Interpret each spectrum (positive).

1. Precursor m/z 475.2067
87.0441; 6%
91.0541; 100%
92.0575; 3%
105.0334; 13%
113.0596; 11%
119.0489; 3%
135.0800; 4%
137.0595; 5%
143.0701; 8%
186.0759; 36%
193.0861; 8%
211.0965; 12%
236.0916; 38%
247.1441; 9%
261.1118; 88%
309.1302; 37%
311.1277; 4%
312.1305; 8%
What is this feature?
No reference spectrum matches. Candidate ion formulas, none certain: C24H31N2O8+, score 0.18. By mass alone: 91.0541 C7H7+, 87.0441 C4H7O2+. RT 4.6 min.

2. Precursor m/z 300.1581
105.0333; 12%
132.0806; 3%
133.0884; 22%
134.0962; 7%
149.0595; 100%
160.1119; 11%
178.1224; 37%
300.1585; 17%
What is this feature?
C18H22NO3+; most likely C18H21NO3 as [M+H]+. No structure assigned. Estimated probability 0.80. RT 4.1 min.
Chance of each structure for C18H21NO3 [M+H]+: Cc1cccc(N(CCO)CCOC(=O)c2ccccc2)c1 (in silico), p=0.12; Cc1ccc(N(CCO)CCOC(=O)c2ccccc2)cc1 (in silico), p=0.03; something else, p=0.85
Peak assignments: 300.1585 precursor; 178.1224 C11H16NO+; 160.1119 C11H14N+; 149.0595 C9H9O2+; 134.0962 C9H12N+; 105.0333 C7H5O+

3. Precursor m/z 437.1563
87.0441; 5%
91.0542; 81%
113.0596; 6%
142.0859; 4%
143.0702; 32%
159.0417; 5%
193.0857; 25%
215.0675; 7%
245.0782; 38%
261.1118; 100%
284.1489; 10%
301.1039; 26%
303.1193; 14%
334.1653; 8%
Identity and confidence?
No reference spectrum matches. No formula scored well. By mass alone: 91.0542 C7H7+. RT 4.6 min.

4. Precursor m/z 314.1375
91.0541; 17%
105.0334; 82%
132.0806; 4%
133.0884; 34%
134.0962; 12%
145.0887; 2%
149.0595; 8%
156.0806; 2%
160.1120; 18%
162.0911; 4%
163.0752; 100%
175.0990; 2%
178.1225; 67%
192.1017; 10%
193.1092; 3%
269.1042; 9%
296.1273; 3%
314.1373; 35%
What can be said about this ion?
C18H20NO4+; most likely C18H19NO4 as [M+H]+. No structure assigned. Estimated probability 0.87. RT 4.3 min.
Peak assignments: 314.1373 precursor; 192.1017 C11H14NO2+; 178.1225 C11H16NO+; 163.0752 C10H11O2+; 162.0911 C10H12NO+; 160.1120 C11H14N+; 149.0595 C9H9O2+; 134.0962 C9H12N+; 132.0806 C9H10N+; 105.0334 C7H5O+; 91.0541 C7H7+

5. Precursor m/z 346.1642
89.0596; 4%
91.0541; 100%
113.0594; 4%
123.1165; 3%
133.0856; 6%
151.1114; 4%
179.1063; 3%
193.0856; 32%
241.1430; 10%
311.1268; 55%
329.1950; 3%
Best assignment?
Best ion formula, uncertain: C19H24NO5+. Estimated probability 0.90. RT 4.2 min.
Peak assignments: 311.1268 C19H19O4+ (loss of H2O + NH3); 241.1430 C13H21O4+; 193.0856 C11H13O3+; 151.1114 C10H15O+; 113.0594 C6H9O2+; 91.0541 C7H7+

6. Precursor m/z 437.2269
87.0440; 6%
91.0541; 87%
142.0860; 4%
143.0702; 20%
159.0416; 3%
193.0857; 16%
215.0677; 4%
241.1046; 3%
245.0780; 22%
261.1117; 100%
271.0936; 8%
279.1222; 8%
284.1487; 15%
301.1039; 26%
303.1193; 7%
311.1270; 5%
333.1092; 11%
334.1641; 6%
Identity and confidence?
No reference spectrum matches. No formula scored well. By mass alone: 91.0541 C7H7+, 87.0440 C4H7O2+. RT 4.5 min.

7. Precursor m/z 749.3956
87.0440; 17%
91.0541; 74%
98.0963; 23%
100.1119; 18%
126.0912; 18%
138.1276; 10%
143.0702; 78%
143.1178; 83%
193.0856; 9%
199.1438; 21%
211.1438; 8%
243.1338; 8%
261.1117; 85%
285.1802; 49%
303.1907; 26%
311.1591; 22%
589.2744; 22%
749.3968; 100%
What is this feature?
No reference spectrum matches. No formula scored well. By mass alone: 138.1276 C9H16N+, 100.1119 C6H14N+, 98.0963 C6H12N+, 91.0541 C7H7+, 87.0440 C4H7O2+. RT 4.2 min.

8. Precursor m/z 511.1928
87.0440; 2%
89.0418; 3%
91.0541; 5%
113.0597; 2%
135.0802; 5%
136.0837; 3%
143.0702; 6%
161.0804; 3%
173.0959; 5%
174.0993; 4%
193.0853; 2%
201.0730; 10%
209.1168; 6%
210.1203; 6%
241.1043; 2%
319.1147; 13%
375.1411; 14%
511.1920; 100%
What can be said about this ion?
Best ion formula, uncertain: C26H32NaO9+. Estimated probability 0.61. RT 4.3 min.
Peak assignments: 511.1920 precursor; 319.1147 C15H20NaO6+; 241.1043 C10H18NaO5+; 209.1168 C12H17O3+; 201.0730 C7H14NaO5+; 193.0853 C11H13O3+; 173.0959 C12H13O+; 161.0804 C7H13O4+; 143.0702 C7H11O3+; 135.0802 C9H11O+; 113.0597 C6H9O2+; 91.0541 C7H7+; 87.0440 C4H7O2+

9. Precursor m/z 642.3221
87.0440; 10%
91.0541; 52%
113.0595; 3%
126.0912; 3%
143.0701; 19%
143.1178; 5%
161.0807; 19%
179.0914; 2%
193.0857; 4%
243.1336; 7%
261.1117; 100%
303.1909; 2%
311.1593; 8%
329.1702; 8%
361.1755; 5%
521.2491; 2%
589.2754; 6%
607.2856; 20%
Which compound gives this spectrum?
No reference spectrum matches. No formula scored well. Losses from the precursor: H2O + NH3 to 607.2856. By mass alone: 91.0541 C7H7+, 87.0440 C4H7O2+. RT 4.2 min.

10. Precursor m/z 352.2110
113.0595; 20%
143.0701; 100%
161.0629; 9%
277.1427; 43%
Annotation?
Best ion formula, uncertain: C19H30NO5+. Estimated probability 0.61. RT 4.2 min.
Peak assignments: 277.1427 C16H21O4+ (loss of C3H9NO); 143.0701 C7H11O3+; 113.0595 C6H9O2+

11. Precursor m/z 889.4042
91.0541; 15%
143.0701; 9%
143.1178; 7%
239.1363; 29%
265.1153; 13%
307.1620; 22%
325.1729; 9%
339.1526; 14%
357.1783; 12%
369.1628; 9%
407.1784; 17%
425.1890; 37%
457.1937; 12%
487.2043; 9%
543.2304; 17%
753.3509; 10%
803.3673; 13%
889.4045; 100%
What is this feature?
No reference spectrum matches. No formula scored well. By mass alone: 91.0541 C7H7+. RT 4.5 min.

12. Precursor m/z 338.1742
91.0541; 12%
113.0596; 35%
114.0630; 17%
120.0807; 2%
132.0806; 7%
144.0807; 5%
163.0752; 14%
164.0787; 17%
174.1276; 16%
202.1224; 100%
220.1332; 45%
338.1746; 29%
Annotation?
C21H24NO3+; most likely C21H23NO3 as [M+H]+. No structure assigned. Estimated probability 0.72. RT 4.4 min.
Peak assignments: 338.1746 precursor; 220.1332 C13H18NO2+; 202.1224 C13H16NO+; 174.1276 C12H16N+; 163.0752 C10H11O2+; 144.0807 C10H10N+; 132.0806 C9H10N+; 113.0596 C6H9O2+; 91.0541 C7H7+

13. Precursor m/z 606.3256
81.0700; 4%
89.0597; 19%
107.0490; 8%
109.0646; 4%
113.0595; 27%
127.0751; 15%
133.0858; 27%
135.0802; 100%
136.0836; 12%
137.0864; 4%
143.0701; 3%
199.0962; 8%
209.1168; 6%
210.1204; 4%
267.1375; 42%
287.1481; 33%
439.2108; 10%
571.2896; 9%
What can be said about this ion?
Best ion formula, uncertain: C32H48NO10+. Estimated probability 0.56. RT 4.3 min.
Peak assignments: 571.2896 C32H43O9+ (loss of H2O + NH3); 287.1481 C14H23O6+; 267.1375 C18H19O2+; 209.1168 C12H17O3+; 199.0962 C10H15O4+; 135.0802 C9H11O+; 133.0858 C6H13O3+; 127.0751 C7H11O2+; 113.0595 C6H9O2+; 107.0490 C7H7O+; 89.0597 C4H9O2+

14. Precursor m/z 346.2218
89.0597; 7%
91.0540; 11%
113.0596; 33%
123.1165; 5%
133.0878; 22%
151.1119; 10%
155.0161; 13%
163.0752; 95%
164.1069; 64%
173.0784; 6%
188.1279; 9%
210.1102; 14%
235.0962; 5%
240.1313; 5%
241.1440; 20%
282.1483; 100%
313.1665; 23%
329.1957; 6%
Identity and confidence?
Best ion formula, uncertain: C17H32NO6+. This scan alone may not settle the call. Estimated probability 0.83. RT 4.1 min.
Peak assignments: 329.1957 C17H29O6+ (loss of NH3); 241.1440 C13H21O4+; 188.1279 C9H18NO3+; 164.1069 C10H14NO+; 163.0752 C10H11O2+; 151.1119 C10H15O+; 123.1165 C9H15+; 113.0596 C6H9O2+; 91.0540 C7H7+; 89.0597 C4H9O2+

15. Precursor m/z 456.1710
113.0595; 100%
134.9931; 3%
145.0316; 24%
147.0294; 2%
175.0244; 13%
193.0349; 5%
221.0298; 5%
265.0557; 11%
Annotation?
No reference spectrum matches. Candidate ion formulas, none certain: C18H34NO8S2+, score 0.37. RT 4.2 min.

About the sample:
Organism: Homo sapiens
MS platform: Q Exactive
Preparation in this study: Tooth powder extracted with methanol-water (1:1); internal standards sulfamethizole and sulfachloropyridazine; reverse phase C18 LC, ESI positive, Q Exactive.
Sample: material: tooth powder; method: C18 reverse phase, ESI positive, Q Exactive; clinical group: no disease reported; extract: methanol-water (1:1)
Project: phase2 1000 teeth
